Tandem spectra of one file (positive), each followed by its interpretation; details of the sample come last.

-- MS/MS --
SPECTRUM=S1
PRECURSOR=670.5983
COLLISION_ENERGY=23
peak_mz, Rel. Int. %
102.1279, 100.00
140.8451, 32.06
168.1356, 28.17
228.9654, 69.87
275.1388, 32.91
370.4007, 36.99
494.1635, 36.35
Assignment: Best ion formula, uncertain: C40H80NO6+. A better scan would help confirm this. Elutes at 410 s.

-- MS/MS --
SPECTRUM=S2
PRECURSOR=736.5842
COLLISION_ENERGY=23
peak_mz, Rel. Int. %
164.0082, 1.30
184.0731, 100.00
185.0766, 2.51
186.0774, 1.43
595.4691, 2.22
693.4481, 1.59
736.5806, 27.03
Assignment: A weak lead: PC O-32:0;O, C40H82NO8P, [M+H]+. Elutes at 418 s.
Peaks:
  184.0731 C5H15NO4P+
  736.5806 C40H83NO8P+ (precursor)

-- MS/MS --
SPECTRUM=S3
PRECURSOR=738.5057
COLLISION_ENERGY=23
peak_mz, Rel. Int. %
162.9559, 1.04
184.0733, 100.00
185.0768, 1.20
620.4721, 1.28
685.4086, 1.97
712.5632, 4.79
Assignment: Best ion formula, uncertain: C41H73NO8P+. Likely class: Glycerophospholipids. Elutes at 413 s.
Peaks:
  184.0733 C5H15NO4P+

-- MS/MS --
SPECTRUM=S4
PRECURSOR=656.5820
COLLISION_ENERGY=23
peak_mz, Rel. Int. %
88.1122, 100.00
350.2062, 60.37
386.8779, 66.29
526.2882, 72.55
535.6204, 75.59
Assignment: Best ion formula, uncertain: C39H78NO6+. A better scan would help confirm this. Elutes at 414 s.

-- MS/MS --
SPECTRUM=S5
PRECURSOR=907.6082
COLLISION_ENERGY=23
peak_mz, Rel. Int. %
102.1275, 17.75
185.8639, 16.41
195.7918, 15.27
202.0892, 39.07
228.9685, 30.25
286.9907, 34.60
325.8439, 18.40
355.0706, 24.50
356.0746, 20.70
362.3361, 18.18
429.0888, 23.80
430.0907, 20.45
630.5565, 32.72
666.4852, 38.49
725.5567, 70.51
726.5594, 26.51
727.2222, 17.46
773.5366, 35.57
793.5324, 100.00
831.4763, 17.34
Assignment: Ion formula C47H89NO13P+; adduct and structure open. The selected precursor is its M+1 isotope peak. Elutes at 414 s.

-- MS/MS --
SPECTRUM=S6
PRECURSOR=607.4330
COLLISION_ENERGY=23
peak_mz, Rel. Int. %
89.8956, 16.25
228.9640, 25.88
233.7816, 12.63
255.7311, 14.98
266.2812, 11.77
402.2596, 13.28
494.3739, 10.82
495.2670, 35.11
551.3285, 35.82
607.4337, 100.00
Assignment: Ion formula C34H64KO6+; adduct and structure open. This ion alone may not settle the call. Some main peaks are unassigned, so the spectrum may be mixed. Elutes at 416 s.

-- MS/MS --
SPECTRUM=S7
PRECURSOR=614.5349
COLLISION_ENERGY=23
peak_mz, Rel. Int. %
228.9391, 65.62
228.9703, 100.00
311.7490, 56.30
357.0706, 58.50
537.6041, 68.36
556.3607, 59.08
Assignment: Reads as inorganic or metal-containing ion. Elutes at 412 s.

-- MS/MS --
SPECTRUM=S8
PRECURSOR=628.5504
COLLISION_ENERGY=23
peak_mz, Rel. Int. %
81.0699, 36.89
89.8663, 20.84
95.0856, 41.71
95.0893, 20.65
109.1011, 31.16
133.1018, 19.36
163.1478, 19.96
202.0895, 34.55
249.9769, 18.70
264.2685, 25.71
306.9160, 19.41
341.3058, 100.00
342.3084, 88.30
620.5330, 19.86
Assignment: No formula scored well. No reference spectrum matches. Elutes at 414 s.

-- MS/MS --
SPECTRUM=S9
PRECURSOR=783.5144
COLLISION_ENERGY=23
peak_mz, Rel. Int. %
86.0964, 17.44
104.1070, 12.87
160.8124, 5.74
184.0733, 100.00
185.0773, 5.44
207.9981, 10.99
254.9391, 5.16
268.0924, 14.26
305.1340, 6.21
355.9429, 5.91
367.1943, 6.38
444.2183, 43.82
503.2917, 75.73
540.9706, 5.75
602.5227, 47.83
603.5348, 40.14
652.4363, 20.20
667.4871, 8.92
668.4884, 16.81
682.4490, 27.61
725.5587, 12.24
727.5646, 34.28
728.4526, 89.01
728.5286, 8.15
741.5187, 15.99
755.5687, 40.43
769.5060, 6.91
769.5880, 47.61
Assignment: No formula scored well. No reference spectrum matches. Elutes at 410 s.

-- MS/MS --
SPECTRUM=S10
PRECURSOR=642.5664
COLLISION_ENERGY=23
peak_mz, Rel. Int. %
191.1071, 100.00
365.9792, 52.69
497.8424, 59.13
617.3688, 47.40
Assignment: Best ion formula, uncertain: C38H76NO6+. A better scan would help confirm this. Elutes at 410 s.

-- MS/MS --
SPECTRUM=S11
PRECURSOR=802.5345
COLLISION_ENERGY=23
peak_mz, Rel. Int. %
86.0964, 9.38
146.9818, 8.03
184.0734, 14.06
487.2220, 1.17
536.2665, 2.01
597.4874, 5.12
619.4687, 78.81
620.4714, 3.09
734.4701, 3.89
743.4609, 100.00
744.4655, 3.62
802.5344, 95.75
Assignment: Probably PC 36:5, C44H78NO8P, as [M+Na]+. Elutes at 417 s.
Peaks:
  86.0964 C5H12N+
  146.9818 C2H5NaO4P+
  597.4874 C39H65O4+
  743.4609 C41H69NaO8P+
  802.5344 C44H78NNaO8P+ (precursor)

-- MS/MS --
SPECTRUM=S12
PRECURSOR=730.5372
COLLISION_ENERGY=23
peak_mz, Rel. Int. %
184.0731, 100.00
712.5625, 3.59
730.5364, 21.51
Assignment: Ion C40H77NO8P+, likely [M+H]+ of C40H76NO8P; structure open. Likely class: Glycerophospholipids. Elutes at 412 s.
Peaks:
  184.0731 C5H15NO4P+
  730.5364 C40H77NO8P+ (precursor)

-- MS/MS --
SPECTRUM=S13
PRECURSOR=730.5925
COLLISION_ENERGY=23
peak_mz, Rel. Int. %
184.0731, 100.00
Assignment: Lipid SM 36:2;O2 (C41H81N2O6P, [M+H]+); chains and positions are not fixed. The selected precursor is its M+1 isotope peak. The spectrum may be mixed. Elutes at 415 s.

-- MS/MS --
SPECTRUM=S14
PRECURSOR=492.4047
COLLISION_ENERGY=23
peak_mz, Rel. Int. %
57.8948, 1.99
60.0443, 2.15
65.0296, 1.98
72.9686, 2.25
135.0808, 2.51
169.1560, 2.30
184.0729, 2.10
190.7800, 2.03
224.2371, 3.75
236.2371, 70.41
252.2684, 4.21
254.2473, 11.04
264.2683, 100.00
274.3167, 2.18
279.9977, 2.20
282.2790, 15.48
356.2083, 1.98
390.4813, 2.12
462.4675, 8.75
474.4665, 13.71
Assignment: Best ion formula, uncertain: C30H54NO4+. Elutes at 415 s.
Peaks:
  236.2371 C16H30N+
  252.2684 C17H34N+
  254.2473 C16H32NO+
  264.2683 C18H34N+
  282.2790 C18H36NO+

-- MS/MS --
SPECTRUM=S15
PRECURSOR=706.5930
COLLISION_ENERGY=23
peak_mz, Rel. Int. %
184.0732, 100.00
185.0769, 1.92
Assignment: Lipid SM 34:0;O2 (C39H81N2O6P, [M+H]+); chains and positions are not fixed. The selected precursor is its M+1 isotope peak. The spectrum may be mixed. Elutes at 417 s.

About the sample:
Sample origin: Homo sapiens
Instrument: Thermo Orbitrap Exploris 240
Study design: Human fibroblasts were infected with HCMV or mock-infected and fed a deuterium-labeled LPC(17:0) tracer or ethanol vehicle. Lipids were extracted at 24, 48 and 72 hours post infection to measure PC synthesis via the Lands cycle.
Strain: HFF-hTERT fibroblasts
Material: cultured fibroblast cells
Time: 48 hours post infection
Treatment: HCMV infection (TB40/E-GFP)
Project: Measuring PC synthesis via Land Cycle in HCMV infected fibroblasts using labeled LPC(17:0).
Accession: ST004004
